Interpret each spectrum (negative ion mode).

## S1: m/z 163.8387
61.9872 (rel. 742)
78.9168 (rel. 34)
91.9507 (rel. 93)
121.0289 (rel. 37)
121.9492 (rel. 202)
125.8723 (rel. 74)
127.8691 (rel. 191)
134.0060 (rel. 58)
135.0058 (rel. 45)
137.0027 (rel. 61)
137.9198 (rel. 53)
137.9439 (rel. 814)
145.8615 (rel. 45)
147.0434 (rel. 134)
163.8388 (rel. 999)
Likely inorganic or metal-containing ion. RT = 356 s Energy setting: 40.

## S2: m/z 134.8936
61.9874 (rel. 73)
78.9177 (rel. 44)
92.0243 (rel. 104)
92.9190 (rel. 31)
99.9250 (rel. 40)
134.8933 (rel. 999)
Likely inorganic or metal-containing ion. The spectrum may be mixed. RT = 356 s Energy setting: 40.

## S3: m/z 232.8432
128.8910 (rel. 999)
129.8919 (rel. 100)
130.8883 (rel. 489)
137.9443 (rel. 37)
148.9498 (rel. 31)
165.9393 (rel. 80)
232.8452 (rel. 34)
Likely inorganic or metal-containing ion. RT = 357 s Energy setting: 40.

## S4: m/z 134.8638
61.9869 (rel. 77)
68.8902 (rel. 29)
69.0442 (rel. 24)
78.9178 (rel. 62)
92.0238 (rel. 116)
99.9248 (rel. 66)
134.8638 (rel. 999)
Likely inorganic or metal-containing ion. The spectrum may be mixed. RT = 357 s Energy setting: 40.

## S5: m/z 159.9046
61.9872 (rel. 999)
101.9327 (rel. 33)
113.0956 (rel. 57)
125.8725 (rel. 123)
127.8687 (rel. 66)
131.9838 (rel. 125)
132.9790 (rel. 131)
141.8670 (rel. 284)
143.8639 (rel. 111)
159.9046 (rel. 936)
Likely inorganic or metal-containing ion. RT = 357 s Energy setting: 40.

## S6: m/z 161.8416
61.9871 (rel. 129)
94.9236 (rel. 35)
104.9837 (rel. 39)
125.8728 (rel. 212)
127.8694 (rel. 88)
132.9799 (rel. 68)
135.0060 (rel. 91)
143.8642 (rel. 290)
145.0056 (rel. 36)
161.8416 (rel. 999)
Likely inorganic or metal-containing ion. RT = 357 s Energy setting: 40.

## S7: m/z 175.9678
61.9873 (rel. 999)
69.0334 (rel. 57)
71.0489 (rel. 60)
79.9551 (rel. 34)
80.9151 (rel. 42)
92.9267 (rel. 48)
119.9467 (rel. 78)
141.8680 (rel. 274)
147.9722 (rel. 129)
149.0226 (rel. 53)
Likely inorganic or metal-containing ion. RT = 357 s Energy setting: 40.

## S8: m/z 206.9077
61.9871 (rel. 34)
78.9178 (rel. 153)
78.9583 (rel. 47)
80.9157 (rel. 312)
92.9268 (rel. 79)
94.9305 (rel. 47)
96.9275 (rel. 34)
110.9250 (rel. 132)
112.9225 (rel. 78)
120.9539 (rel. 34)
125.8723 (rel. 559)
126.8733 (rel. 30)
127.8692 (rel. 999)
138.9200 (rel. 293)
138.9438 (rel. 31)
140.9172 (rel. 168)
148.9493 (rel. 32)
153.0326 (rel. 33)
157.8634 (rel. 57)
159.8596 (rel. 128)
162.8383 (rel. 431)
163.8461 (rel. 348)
Likely inorganic or metal-containing ion. RT = 357 s Energy setting: 40.

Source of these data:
Sample origin: Homo sapiens
Mass spectrometer: Thermo Q Exactive HF-X Orbitrap
Run details: material: gastric cancer cells; genotype: ESRP1 knockdown (shRNA); method: negative ion mode; strain: SNU-668 Erastin-resistant; chromatography: Reversed phase; ACQUITY UPLC HSS T3 (100 x 2.1 mm, 1.8 µm); treatment: Knockout
Data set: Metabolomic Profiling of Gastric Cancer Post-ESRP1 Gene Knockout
